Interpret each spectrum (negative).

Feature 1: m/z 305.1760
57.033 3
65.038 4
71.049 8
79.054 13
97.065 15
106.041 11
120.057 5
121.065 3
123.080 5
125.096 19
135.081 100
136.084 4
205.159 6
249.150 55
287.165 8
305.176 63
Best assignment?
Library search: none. No formula scored well. Fragments with one fitting formula: 120.057 C6H6N3-, 106.041 C5H4N3-. Collision energy 27.5.

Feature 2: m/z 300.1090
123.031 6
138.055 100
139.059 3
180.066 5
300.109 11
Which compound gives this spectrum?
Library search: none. No formula scored well. Collision energy 27.5.

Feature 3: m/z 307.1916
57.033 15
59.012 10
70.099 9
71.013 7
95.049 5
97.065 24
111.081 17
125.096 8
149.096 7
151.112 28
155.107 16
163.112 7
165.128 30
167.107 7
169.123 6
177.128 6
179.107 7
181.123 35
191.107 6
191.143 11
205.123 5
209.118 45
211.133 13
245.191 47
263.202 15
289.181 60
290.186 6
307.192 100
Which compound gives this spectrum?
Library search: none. Tentative formulas, best first: C18H27O4- (40% of fragment height). Assuming C18H27O4-: assigned ions: 289.181 C18H25O3-, 263.202 C17H27O2-, 245.191 C17H25O-, 211.133 C12H19O3-, 209.118 C12H17O3-, 205.123 C13H17O2-, 191.107 C12H15O2-, 181.123 C11H17O2-, 177.128 C12H17O-, 169.123 C10H17O2-, 167.107 C10H15O2-, 165.128 C11H17O-, 151.112 C10H15O-, 125.096 C8H13O-, 111.081 C7H11O-. Mass differences fit H2O to 289.181, CO2 to 263.202. Collision energy 27.5.

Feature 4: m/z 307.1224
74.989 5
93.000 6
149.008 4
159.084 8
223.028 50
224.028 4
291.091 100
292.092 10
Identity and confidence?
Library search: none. Tentative formulas, best first: C13H23O6S- (49% of fragment height). Collision energy 27.5.

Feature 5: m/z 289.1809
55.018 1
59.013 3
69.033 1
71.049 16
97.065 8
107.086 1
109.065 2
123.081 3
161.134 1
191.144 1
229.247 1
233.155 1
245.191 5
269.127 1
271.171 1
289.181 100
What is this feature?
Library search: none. No formula scored well. Mass differences fit CO2 to 245.191. Fragments with one fitting formula: 161.134 C12H17-. Collision energy 27.5.

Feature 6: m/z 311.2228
121.101 4
125.096 4
127.112 5 C8H15O-
139.112 19
155.107 4 C9H15O2-
171.102 88 C9H15O3-
172.105 4
183.102 7 C10H15O3-
185.118 18 C10H17O3-
193.123 4 C12H17O2-
201.113 12 C10H17O4-
211.134 6 C12H19O3-
275.202 7 C18H27O2- (2 H2O lost)
293.212 39 C18H29O3- (H2O lost)
294.215 3
311.223 100 precursor
Best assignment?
Best ion formula, uncertain: C18H31O4-. This spectrum alone may not be enough to confirm it. Collision energy 27.5.

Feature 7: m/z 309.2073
59.012 6
79.956 9
83.049 4
95.049 3
96.959 100
97.065 8
111.080 7
151.039 3
151.075 5
152.083 5
165.128 78 C11H17O-
166.131 4
183.138 33 C11H19O2-
195.139 4
197.118 5 C11H17O3-
209.119 7 C12H17O3-
209.154 9 C13H21O2-
265.180 4
267.197 6 C16H27O3- (C2H2O lost)
291.197 12 C18H27O3- (H2O lost)
309.207 19 precursor
Identity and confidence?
Best ion formula, uncertain: C18H29O4-. This spectrum alone may not be enough to confirm it. Collision energy 27.5.

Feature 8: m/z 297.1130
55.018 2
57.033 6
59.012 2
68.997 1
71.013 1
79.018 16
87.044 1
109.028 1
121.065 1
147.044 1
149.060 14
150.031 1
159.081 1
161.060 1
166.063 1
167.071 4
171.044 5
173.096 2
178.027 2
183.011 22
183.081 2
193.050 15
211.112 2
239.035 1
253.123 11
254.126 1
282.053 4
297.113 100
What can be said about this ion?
Likely formula C18H18O4 ([M-H]-, ion C18H17O4-). Collision energy 27.5.

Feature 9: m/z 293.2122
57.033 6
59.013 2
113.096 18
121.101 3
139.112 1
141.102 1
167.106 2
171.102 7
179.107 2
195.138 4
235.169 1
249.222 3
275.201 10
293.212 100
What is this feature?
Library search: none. No formula scored well. Mass differences fit H2O to 275.201, CO2 to 249.222. Collision energy 27.5.

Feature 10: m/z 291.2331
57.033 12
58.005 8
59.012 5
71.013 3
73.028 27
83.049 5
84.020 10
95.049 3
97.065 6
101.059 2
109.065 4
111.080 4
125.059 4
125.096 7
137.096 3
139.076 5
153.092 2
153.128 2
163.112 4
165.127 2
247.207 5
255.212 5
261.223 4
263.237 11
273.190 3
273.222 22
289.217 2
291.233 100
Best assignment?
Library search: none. No formula scored well. Mass differences fit H2O to 273.222, CH2O to 261.223, 2 H2O to 255.212. Collision energy 27.5.

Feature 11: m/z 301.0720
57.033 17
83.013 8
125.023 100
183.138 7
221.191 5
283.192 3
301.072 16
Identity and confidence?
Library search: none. No formula scored well. Collision energy 27.5.

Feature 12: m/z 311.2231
57.033 1
59.012 2
83.049 1
111.080 1
123.081 1
141.091 1
151.112 1 C10H15O-
153.128 1
155.107 1
157.123 2 C9H17O2-
169.123 2 C10H17O2-
169.159 1 C11H21O-
171.103 1 C9H15O3-
183.138 1 C11H19O2-
197.118 3 C11H17O3-
237.150 2 C14H21O3- (C4H10O lost)
239.035 1
263.202 2 C17H27O2- (CH4O2 lost)
267.030 1
268.038 4
269.042 1
275.202 3 C18H27O2- (2 H2O lost)
293.213 8 C18H29O3- (H2O lost)
294.216 1
296.033 9
297.035 1
309.207 1
311.223 100 precursor
Which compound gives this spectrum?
Best ion formula, uncertain: C18H31O4-. Collision energy 27.5.

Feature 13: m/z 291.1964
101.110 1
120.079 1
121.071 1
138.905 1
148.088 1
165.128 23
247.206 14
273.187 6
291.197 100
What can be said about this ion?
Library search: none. No formula scored well. Mass differences fit H2O to 273.187, CO2 to 247.206. Collision energy 27.5.

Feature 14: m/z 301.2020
57.033 3
113.096 2
183.138 10 C11H19O2-
221.191 36 C15H25O- (CH4O4 lost)
222.194 3
239.201 3 C15H27O2- (CH2O3 lost)
257.212 2 C15H29O3- (CO2 lost)
265.181 20 C16H25O3- (2 H2O lost)
266.185 2
283.192 26 C16H27O4- (H2O lost)
284.195 2
301.202 100 precursor
What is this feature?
Tentatively xi-8-Hydroxyhexadecanedioic acid, O=C(O)CCCCCCCC(O)CCCCCCC(=O)O or a related isomer (C16H30O5, [M-H]-). Likely class: Fatty Acyls. Collision energy 27.5.
Candidates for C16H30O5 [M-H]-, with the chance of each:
xi-8-Hydroxyhexadecanedioic acid, O=C(O)CCCCCCCC(O)CCCCCCC(=O)O: 0.34
xi-7-Hydroxyhexadecanedioic acid, O=C(O)CCCCCCCCC(O)CCCCCC(=O)O: 0.08
5-hydroxyhexadecanedioic acid, O=C(O)CCCCCCCCCCC(O)CCCC(=O)O: 0.05
not listed: 0.53

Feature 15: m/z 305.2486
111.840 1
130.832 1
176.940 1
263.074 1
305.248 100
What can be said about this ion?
Ion formula C20H33O2-; adduct and structure open. Collision energy 27.5.

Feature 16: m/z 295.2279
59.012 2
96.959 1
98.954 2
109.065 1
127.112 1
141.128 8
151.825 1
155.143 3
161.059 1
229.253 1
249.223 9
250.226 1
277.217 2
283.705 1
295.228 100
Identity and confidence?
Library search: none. No formula scored well. Mass differences fit H2O to 277.217, CH2O2 to 249.223. Collision energy 27.5.

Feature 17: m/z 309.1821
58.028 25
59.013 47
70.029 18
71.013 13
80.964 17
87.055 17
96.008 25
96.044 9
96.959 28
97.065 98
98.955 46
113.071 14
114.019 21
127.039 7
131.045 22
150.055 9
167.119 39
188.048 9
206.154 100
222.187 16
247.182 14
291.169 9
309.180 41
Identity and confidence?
Best ion formula, uncertain: C16H25N2O4-. Collision energy 27.5.

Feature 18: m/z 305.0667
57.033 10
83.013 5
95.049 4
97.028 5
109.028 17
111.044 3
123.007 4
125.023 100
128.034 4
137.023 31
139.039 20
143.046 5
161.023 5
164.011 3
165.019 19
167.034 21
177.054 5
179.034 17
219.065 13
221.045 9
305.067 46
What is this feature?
Best ion formula, uncertain: C15H13O7-. This spectrum alone may not be enough to confirm it. Collision energy 27.5.

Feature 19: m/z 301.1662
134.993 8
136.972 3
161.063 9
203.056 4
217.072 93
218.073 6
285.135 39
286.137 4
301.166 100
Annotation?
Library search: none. Tentative formulas, best first: C15H25O6- (55% of fragment height). Top candidate: [M-H]- of C15H26O6. Assuming C15H25O6-: assigned ions: 285.135 C14H21O6-, 217.072 C9H13O6-, 203.056 C8H11O6-, 134.993 C3H3O6-. Collision energy 27.5.

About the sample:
Organism listed for the study: Sesbania cannabina
Mass spectrometer: Q Exactive
Title: Reference metabolome of Sesbania cannabina, several tissues, redundant spectra removed
